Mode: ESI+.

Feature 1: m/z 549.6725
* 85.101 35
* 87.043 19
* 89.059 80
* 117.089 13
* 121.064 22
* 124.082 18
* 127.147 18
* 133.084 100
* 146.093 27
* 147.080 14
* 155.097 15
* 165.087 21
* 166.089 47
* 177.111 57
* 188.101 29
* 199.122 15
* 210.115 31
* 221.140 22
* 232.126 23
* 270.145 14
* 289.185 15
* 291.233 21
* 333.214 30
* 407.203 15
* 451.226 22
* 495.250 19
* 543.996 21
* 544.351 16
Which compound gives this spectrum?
Low-mass fragments fit 89.059 C4H9O2+, 85.101 C6H13+. Possible markers: 89.059 (polyethylene glycol unit). No formula scored well. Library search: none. Eluted at 6.2 min.

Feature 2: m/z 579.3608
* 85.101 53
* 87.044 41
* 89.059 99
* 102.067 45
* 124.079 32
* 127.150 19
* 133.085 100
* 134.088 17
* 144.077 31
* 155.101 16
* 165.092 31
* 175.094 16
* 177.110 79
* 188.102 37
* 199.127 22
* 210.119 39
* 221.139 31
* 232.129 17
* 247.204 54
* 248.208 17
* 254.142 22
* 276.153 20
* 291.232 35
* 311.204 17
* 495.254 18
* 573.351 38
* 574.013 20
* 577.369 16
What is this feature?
Low-mass fragments fit 165.092 C10H13O2+, 89.059 C4H9O2+, 87.044 C4H7O2+, 85.101 C6H13+. Possible markers: 89.059 (polyethylene glycol unit). No formula scored well. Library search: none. Eluted at 6.2 min.

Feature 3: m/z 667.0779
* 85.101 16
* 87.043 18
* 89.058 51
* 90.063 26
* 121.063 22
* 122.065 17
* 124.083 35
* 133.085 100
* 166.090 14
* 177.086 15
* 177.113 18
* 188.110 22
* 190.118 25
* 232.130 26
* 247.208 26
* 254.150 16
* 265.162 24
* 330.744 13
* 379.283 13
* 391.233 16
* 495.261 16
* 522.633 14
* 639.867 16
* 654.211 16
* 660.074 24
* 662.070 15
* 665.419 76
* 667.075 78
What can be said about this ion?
Low-mass fragments fit 87.043 C4H7O2+, 85.101 C6H13+. No formula scored well. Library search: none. Eluted at 6.1 min.

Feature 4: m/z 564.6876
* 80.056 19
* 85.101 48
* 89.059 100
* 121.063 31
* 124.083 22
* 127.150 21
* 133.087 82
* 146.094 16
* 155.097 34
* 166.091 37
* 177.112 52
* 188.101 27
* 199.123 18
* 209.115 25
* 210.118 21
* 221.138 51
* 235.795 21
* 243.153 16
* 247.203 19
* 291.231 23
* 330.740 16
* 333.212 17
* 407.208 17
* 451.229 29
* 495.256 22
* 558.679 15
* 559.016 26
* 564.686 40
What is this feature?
Low-mass fragments fit 133.087 C6H13O3+, 89.059 C4H9O2+, 85.101 C6H13+. Possible markers: 133.087 (polyethylene glycol unit), 89.059 (polyethylene glycol unit). No formula scored well. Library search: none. Eluted at 6.2 min.

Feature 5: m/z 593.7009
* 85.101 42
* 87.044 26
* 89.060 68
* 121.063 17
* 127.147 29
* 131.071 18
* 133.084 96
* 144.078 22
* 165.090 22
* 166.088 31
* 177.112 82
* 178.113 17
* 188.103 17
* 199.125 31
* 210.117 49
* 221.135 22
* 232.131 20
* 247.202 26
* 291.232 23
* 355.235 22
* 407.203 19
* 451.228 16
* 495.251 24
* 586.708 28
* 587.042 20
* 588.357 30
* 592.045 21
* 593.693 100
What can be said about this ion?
Low-mass fragments fit 131.071 C6H11O3+, 127.147 C9H19+, 89.060 C4H9O2+, 87.044 C4H7O2+, 85.101 C6H13+. Possible markers: 89.060 (polyethylene glycol unit). No formula scored well. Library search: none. Eluted at 6.2 min.

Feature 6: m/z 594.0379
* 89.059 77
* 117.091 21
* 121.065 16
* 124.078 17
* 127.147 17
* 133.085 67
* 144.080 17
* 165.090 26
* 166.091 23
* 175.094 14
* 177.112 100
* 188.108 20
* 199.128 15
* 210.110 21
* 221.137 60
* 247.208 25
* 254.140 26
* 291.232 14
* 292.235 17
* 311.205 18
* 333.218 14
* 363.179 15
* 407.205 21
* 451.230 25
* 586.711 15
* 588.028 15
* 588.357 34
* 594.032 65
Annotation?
Low-mass fragments fit 144.080 C10H10N+, 127.147 C9H19+, 117.091 C6H13O2+, 89.059 C4H9O2+. Possible markers: 89.059 (polyethylene glycol unit). No formula scored well. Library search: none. Eluted at 6.1 min.

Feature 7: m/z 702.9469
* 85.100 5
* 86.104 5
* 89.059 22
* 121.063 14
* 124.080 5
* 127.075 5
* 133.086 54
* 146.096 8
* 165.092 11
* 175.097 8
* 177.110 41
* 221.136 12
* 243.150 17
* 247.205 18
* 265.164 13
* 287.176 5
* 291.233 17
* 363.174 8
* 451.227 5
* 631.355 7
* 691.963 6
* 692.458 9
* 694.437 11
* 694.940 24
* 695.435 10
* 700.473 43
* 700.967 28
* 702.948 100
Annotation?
Low-mass fragments fit 146.096 C10H12N+, 133.086 C6H13O3+, 127.075 C7H11O2+, 89.059 C4H9O2+, 85.100 C6H13+. Possible markers: 133.086 (polyethylene glycol unit), 89.059 (polyethylene glycol unit). No formula scored well. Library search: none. Eluted at 6.2 min.

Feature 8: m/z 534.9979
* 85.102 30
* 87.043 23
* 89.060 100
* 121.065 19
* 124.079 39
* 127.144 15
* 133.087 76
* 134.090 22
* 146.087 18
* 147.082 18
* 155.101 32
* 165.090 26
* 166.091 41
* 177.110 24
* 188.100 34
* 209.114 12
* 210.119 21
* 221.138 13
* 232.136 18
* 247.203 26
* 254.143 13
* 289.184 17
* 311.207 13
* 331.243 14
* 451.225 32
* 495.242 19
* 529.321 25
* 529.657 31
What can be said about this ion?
Low-mass fragments fit 121.065 C8H9O+, 89.060 C4H9O2+, 87.043 C4H7O2+, 85.102 C6H13+. Possible markers: 89.060 (polyethylene glycol unit). No formula scored well. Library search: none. Eluted at 6.2 min.

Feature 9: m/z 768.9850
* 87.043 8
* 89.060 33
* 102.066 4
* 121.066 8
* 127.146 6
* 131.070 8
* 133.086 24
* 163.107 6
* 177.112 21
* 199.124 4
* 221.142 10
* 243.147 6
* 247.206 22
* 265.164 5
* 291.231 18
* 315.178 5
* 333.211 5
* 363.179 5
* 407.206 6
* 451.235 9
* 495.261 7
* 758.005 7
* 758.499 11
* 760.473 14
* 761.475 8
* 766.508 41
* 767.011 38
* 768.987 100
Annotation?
Low-mass fragments fit 163.107 C6H15N2O3+, 121.066 C8H9O+, 89.060 C4H9O2+, 87.043 C4H7O2+. Possible markers: 89.060 (polyethylene glycol unit). No formula scored well. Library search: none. Eluted at 6.2 min.

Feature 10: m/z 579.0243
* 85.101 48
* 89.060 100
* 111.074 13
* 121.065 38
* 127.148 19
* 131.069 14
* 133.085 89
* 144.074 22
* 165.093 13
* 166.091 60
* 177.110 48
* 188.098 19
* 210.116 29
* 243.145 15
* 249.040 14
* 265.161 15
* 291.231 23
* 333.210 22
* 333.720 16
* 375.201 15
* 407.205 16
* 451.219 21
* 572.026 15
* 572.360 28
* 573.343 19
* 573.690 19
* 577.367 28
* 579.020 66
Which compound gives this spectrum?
Low-mass fragments fit 127.148 C9H19+, 121.065 C8H9O+, 89.060 C4H9O2+, 85.101 C6H13+. Possible markers: 89.060 (polyethylene glycol unit). No formula scored well. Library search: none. Eluted at 6.2 min.

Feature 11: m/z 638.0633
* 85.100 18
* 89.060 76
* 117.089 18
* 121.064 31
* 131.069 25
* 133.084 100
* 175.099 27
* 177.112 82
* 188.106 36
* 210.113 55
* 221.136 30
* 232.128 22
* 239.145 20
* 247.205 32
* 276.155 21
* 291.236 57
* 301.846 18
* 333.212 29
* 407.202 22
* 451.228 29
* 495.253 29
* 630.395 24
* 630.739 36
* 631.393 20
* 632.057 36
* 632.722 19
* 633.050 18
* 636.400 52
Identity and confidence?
Low-mass fragments fit 89.060 C4H9O2+, 85.100 C6H13+. Possible markers: 89.060 (polyethylene glycol unit). No formula scored well. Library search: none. Eluted at 6.1 min.

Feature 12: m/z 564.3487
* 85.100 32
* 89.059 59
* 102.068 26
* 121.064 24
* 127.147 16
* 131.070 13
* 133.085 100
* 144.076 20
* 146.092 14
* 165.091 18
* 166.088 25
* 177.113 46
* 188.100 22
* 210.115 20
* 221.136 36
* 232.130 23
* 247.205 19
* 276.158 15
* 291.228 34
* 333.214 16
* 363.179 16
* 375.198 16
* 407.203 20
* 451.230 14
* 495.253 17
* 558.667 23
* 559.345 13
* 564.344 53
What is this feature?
Low-mass fragments fit 144.076 C5H10N3O2+, 127.147 C9H19+, 89.059 C4H9O2+, 85.100 C6H13+. Possible markers: 89.059 (polyethylene glycol unit). No formula scored well. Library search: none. Eluted at 6.2 min.

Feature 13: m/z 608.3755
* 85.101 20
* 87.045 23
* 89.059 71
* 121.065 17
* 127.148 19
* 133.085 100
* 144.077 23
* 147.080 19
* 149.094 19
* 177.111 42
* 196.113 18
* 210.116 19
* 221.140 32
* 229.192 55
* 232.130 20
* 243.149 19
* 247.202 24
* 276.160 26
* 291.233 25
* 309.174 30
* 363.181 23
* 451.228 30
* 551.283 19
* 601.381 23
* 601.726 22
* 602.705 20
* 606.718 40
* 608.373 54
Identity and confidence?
Low-mass fragments fit 127.148 C9H19+, 121.065 C8H9O+, 89.059 C4H9O2+, 87.045 C4H7O2+, 85.101 C6H13+. Possible markers: 89.059 (polyethylene glycol unit). No formula scored well. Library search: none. Eluted at 6.2 min.

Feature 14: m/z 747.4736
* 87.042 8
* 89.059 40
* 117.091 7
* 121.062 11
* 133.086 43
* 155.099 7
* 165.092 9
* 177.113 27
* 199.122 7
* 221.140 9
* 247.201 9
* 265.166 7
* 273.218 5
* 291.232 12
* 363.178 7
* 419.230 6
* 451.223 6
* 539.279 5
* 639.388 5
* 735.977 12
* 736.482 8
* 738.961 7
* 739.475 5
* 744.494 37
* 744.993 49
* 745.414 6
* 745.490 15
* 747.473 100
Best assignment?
Low-mass fragments fit 117.091 C6H13O2+, 89.059 C4H9O2+. Possible markers: 89.059 (polyethylene glycol unit). No formula scored well. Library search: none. Eluted at 6.2 min.

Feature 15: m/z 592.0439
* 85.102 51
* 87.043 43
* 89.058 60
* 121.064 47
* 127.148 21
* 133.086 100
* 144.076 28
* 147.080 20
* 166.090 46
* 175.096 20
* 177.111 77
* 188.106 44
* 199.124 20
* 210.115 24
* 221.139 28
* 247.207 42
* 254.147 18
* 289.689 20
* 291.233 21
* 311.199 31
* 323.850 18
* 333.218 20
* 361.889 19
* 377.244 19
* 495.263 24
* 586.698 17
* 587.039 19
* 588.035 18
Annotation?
Low-mass fragments fit 144.076 C5H10N3O2+, 133.086 C6H13O3+, 127.148 C9H19+, 87.043 C4H7O2+. Possible markers: 133.086 (polyethylene glycol unit). No formula scored well. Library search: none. Eluted at 6.2 min.

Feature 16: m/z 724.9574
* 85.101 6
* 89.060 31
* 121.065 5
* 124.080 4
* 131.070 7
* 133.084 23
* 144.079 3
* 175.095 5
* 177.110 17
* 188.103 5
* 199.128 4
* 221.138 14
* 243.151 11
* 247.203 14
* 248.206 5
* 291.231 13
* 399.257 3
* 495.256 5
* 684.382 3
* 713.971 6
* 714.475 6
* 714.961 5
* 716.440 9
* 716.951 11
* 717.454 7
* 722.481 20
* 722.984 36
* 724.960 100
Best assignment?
Low-mass fragments fit 89.060 C4H9O2+, 85.101 C6H13+. Possible markers: 89.060 (polyethylene glycol unit). No formula scored well. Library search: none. Eluted at 6.2 min.

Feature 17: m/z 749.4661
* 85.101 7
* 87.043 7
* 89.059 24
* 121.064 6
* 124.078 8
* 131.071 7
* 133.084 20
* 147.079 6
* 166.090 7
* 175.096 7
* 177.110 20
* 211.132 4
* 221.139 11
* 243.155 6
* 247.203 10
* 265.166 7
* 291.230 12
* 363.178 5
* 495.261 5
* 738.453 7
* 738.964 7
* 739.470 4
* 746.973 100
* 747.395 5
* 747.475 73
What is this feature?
Low-mass fragments fit 131.071 C6H11O3+, 89.059 C4H9O2+, 87.043 C4H7O2+, 85.101 C6H13+. Possible markers: 89.059 (polyethylene glycol unit). No formula scored well. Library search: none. Eluted at 6.2 min.

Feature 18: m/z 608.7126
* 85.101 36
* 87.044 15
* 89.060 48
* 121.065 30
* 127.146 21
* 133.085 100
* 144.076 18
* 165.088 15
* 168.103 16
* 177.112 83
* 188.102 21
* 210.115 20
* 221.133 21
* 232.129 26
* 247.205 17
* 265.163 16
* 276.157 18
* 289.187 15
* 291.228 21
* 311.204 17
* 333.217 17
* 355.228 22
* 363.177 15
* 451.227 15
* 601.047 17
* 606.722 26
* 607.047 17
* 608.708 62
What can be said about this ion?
Low-mass fragments fit 144.076 C5H10N3O2+, 121.065 C8H9O+, 89.060 C4H9O2+, 87.044 C4H7O2+, 85.101 C6H13+. Possible markers: 89.060 (polyethylene glycol unit). No formula scored well. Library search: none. Eluted at 6.1 min.

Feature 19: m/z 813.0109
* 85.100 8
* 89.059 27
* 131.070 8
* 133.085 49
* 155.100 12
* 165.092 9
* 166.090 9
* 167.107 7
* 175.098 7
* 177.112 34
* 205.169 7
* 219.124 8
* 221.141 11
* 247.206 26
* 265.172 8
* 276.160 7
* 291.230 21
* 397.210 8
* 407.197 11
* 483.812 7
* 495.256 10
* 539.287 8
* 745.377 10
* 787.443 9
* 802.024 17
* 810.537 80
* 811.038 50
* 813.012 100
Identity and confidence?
Low-mass fragments fit 167.107 C10H15O2+, 165.092 C10H13O2+, 89.059 C4H9O2+. Possible markers: 89.059 (polyethylene glycol unit). No formula scored well. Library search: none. Eluted at 6.2 min.

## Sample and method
Species: Homo sapiens
MS platform: maXis
Study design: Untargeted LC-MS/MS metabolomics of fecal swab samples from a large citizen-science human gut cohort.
Clinical group: unhealthy (not otherwise specified)
Material: feces
Extract: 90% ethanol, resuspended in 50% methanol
Dataset: AmericanGut3K dataset
Keywords: Fecal
